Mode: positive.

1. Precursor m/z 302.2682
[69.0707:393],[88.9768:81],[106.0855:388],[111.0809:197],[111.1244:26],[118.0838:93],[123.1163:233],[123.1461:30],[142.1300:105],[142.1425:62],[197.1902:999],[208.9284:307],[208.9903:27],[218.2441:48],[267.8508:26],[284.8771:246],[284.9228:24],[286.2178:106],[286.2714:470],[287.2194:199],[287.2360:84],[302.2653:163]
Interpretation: Ion formula probably C17H36NO3+. Elutes at 918 s.
Assigned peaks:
- 69.0707 C5H9+
- 106.0855 C4H12NO2+
- 111.0809 C7H11O+
- 123.1163 C9H15+
- 197.1902 C13H25O+
- 302.2653 C17H36NO3+ (precursor)

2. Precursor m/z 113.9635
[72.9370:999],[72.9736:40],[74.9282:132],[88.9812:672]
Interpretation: Likely inorganic or metal-containing ion. Elutes at 918 s.

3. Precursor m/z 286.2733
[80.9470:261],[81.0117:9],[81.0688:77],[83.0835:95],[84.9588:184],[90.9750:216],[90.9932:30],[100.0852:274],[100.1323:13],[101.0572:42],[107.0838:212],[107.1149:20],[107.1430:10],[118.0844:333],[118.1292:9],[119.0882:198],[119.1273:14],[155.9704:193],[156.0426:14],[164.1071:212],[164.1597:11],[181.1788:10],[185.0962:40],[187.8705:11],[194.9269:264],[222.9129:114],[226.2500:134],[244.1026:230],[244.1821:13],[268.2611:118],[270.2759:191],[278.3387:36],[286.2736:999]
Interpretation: Ion formula probably C17H36NO2+. Much of the strong signal is not assigned to this ion. Elutes at 923 s.

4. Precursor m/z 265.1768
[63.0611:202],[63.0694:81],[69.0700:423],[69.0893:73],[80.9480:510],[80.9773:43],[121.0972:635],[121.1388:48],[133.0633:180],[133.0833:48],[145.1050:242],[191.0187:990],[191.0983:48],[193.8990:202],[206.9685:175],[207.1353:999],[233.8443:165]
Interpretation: Low-mass fragments fit 121.0972 C4H13N2O2+, 69.0700 C5H9+. Elutes at 923 s.

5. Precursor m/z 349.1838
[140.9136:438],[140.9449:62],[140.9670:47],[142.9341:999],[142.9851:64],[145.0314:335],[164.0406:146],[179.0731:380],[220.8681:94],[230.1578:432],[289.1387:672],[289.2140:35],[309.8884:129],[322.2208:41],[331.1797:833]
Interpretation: Ion formula probably C18H23F2N4O+. Elutes at 926 s.

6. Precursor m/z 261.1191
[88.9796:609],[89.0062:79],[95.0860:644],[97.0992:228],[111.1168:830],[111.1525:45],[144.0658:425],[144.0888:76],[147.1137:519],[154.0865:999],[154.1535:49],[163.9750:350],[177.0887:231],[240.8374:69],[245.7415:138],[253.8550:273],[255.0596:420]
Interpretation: Low-mass fragments fit 144.0658 C6H10NO3+, 111.1168 C8H15+. Elutes at 928 s.

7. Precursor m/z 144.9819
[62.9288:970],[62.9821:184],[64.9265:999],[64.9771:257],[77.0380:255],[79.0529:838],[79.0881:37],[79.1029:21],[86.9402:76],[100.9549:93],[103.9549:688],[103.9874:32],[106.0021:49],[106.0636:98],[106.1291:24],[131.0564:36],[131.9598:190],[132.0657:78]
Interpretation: Likely inorganic or metal-containing ion. Elutes at 929 s.

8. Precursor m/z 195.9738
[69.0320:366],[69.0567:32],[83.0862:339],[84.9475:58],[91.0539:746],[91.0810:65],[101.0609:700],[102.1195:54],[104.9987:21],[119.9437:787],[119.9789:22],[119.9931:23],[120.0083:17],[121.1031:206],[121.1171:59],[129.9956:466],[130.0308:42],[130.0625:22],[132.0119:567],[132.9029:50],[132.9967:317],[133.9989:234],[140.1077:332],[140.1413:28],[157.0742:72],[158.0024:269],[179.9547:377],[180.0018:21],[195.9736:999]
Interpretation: No annotation. Elutes at 934 s.

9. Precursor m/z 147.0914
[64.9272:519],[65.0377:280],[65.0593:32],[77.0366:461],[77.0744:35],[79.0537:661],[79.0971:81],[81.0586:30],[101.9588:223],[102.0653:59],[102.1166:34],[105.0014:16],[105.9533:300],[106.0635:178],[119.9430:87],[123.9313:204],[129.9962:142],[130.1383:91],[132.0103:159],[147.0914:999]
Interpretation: Ion formula probably C9H11N2+. Much of the strong signal is not assigned to this ion. Elutes at 934 s.

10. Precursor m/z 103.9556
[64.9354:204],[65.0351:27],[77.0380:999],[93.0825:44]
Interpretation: Likely inorganic or metal-containing ion. This scan alone may not settle the call. Elutes at 937 s.

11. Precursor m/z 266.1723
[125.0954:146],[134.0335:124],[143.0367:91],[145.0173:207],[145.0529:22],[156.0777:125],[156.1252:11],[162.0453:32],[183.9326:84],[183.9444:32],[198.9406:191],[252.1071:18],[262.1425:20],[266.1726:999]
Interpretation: Ion formula C13H25NNaO3+; adduct and structure open. Another ion of the same compound would help confirm this. Elutes at 939 s.

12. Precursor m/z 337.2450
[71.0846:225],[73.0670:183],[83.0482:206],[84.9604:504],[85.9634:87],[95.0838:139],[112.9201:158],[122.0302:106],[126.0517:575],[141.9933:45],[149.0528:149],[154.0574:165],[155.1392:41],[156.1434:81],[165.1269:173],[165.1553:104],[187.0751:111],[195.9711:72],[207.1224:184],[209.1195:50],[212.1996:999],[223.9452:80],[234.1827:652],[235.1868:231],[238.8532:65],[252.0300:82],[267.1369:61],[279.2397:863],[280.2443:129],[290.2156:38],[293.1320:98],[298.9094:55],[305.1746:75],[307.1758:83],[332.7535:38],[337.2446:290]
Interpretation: Ion formula probably C17H34N2NaO3+. Another ion of the same compound would help confirm this. Elutes at 940 s.
Assigned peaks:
- 71.0846 C5H11+
- 83.0482 C5H7O+
- 126.0517 C4H9NNaO2+
- 165.1269 C11H17O+
- 212.1996 C13H26NO+
- 234.1827 C13H25NNaO+
- 279.2397 C15H32N2NaO+
- 337.2446 C17H34N2NaO3+ (precursor)

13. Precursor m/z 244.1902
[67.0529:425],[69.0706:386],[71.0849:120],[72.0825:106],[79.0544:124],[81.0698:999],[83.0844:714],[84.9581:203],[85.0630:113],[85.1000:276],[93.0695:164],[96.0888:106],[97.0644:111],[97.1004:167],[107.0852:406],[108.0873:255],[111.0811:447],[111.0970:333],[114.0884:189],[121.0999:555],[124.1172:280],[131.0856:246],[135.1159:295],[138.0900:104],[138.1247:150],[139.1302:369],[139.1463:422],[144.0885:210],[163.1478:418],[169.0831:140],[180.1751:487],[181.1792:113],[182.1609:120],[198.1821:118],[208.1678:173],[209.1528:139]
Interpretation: Ion formula C13H26NO3+; adduct and structure open. Elutes at 940 s.

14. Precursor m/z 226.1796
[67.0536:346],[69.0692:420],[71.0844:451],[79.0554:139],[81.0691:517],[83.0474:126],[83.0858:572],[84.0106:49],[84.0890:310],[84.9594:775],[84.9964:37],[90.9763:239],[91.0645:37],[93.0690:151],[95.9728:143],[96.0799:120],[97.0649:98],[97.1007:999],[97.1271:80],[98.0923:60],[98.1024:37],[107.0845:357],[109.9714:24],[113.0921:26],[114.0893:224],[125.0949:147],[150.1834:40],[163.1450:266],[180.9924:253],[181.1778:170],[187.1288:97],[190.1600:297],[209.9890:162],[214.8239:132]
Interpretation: Ion formula probably C13H24NO2+. Elutes at 940 s.

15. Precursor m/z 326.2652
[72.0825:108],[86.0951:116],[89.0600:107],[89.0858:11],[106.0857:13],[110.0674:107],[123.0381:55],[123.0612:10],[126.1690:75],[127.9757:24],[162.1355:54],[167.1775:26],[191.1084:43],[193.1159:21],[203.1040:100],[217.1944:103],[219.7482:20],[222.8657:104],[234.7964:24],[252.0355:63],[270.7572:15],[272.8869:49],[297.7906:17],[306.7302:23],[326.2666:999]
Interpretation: Ion formula probably C17H37NNaO3+. Another ion of the same compound would help confirm this. Elutes at 942 s.

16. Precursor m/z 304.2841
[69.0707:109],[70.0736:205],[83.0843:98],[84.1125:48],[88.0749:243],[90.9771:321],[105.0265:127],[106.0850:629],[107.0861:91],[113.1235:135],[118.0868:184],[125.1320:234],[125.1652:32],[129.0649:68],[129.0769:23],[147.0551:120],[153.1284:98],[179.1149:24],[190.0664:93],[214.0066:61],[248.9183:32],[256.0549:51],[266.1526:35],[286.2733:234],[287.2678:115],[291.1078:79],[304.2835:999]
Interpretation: Ion formula probably C17H38NO3+. Elutes at 942 s.

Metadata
Species: Homo sapiens
Instrument: 6540 Q-TOF LC/MS
Preparation in this study: Intracellular metabolites extracted with cold acetonitrile/water and methanol:ACN:water; HSS T3 C18 reversed-phase UPLC, Agilent 6540 Q-TOF, positive mode, data-dependent MS/MS.
Sample: treatment: anti-CD3/CD28 antibodies; material: MAIT cells (CD161+ TCR Va7.2+), intracellular extract; time: 16 h
Data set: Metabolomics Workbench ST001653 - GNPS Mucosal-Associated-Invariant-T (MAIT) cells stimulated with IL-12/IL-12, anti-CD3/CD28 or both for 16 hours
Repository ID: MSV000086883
